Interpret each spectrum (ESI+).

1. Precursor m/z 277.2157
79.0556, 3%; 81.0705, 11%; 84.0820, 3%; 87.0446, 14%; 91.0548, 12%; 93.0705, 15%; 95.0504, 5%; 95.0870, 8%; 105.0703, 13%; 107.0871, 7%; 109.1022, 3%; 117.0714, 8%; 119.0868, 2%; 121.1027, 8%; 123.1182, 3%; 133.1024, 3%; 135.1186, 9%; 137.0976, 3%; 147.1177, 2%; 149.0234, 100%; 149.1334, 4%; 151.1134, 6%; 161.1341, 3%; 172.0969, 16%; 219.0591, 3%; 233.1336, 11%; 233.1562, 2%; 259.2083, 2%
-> Ion formula C18H29O2+; adduct and structure open. This scan alone may not settle the call. Some main peaks are unassigned, so the spectrum may be mixed. Elutes at 390 s.

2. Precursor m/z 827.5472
81.0713, 1%; 94.0158, 1%; 102.8995, 1%; 151.0375, 1%; 169.0493, 1% "C8H9O4+"; 187.0584, 5% "C6H12NaO5+"; 295.2296, 3%; 315.1049, 24% "C12H20NaO8+"; 316.1150, 3%; 333.1163, 8% "C12H22NaO9+"; 334.1230, 1%; 441.2933, 1%; 526.7936, 1%; 535.4437, 4%; 587.3386, 6%; 588.3531, 3% "C30H52O11+•"; 623.4703, 1%; 681.5067, 1%; 827.5482, 100% "C43H80NaO13+ precursor"
-> Ion C43H80NaO13+, likely [M+Na]+ of C43H80O13; structure open. Another ion of the same compound would help confirm this. Elutes at 392 s.

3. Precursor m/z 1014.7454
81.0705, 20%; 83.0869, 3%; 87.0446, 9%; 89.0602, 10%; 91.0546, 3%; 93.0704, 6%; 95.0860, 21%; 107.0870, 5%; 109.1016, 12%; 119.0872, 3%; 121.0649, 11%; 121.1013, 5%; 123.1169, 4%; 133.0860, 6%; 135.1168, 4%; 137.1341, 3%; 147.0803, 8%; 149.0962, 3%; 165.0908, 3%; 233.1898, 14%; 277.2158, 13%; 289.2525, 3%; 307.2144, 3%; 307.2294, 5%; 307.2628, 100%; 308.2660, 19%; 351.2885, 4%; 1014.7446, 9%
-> Small ions: 133.0860 C6H13O3+, 121.0649 C8H9O+, 109.1016 C8H13+, 95.0860 C7H11+, 93.0704 C7H9+, 89.0602 C4H9O2+, 87.0446 C4H7O2+, 81.0705 C6H9+. Elutes at 396 s.

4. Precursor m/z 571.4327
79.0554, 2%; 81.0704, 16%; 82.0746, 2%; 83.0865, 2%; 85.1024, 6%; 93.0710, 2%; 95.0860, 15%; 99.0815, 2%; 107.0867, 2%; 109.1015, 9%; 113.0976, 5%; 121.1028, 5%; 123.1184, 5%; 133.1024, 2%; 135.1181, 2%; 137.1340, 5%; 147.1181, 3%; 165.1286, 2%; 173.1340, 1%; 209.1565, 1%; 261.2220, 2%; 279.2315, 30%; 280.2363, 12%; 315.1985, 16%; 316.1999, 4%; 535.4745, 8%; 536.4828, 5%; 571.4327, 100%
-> Ion formula probably C34H60NaO5+. Elutes at 396 s.

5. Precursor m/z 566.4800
79.0553, 6% "C6H7+"; 81.0707, 22% "C6H9+"; 83.0869, 5%; 91.0554, 7% "C7H7+"; 93.0703, 30% "C7H9+"; 95.0500, 10% "C6H7O+"; 95.0871, 20%; 97.1022, 5% "C7H13+"; 105.0704, 23% "C8H9+"; 107.0500, 5% "C7H7O+"; 107.0870, 14%; 109.1026, 7%; 119.0872, 20%; 121.1027, 17%; 133.1013, 27% "C10H13+"; 135.0824, 20%; 139.1132, 10%; 145.1024, 6% "C11H13+"; 147.1182, 13% "C11H15+"; 203.1305, 12% "C13H17NO+•"; 226.9525, 10%; 237.1526, 24% "C17H19N+•"; 257.1921, 5%; 275.2003, 100% "C18H27O2+"; 276.2089, 19% "C18H28O2+•"; 277.2199, 7%; 293.2110, 75% "C18H29O3+"; 294.2192, 13% "C18H30O3+•"
-> Ion formula probably C34H64NO5+. Elutes at 397 s.

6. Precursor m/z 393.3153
81.0711, 3%; 83.0862, 9% "C6H11+"; 90.9779, 1%; 95.0860, 4% "C7H11+"; 97.0659, 1%; 107.0864, 1%; 109.1014, 6% "C8H13+"; 111.1180, 1%; 121.1021, 1%; 123.1185, 3%; 125.1336, 1%; 149.0254, 5%; 150.0288, 3%; 195.1199, 1%; 199.1132, 1%; 211.1494, 2%; 213.1297, 1%; 215.1460, 3%; 224.1595, 4%; 227.1461, 1%; 251.1812, 1%; 253.1586, 7% "C18H21O+"; 267.1786, 6%; 268.1559, 3%; 268.1819, 56% "C19H24O+•"; 269.1859, 17%; 270.1958, 3%; 393.3151, 100% "C28H41O+ precursor"
-> Ion formula probably C28H41O+. The call may need more than this one scan. Elutes at 398 s.
Structure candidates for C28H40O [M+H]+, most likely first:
- Ergosta-4,6,8(14),22-tetraen-3-one, CC(C)C(C)C=CC(C)C1CCC2=C3C=CC4=CC(=O)CCC4(C)C3CCC21C: 18%
- other: 82%

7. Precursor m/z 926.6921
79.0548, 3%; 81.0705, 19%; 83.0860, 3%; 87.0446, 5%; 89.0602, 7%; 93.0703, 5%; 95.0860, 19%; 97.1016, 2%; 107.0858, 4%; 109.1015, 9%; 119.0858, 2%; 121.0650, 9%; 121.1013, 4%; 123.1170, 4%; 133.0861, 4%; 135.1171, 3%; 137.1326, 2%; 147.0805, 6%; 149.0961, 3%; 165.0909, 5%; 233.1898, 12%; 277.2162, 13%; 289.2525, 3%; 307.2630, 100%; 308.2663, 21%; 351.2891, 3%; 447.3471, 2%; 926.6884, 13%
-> Small ions: 121.0650 C8H9O+, 109.1015 C8H13+, 95.0860 C7H11+, 89.0602 C4H9O2+, 87.0446 C4H7O2+, 81.0705 C6H9+. Elutes at 399 s.

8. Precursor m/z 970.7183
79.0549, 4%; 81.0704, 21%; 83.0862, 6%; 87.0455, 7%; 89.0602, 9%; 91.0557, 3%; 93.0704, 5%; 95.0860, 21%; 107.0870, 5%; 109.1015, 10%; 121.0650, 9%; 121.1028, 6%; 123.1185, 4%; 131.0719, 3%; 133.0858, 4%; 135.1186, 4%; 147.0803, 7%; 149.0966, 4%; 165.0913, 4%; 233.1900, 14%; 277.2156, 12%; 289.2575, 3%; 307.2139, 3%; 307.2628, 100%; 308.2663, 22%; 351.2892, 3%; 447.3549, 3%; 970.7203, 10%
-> Small ions: 121.0650 C8H9O+, 109.1015 C8H13+, 95.0860 C7H11+, 93.0704 C7H9+, 89.0602 C4H9O2+, 83.0862 C6H11+, 81.0704 C6H9+. Elutes at 399 s.

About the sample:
Species: Zea mays
Mass spectrometer: Q-Exactive
Run details: method: Q-Exactive LC-MS/MS
Study: 3D-Maize I
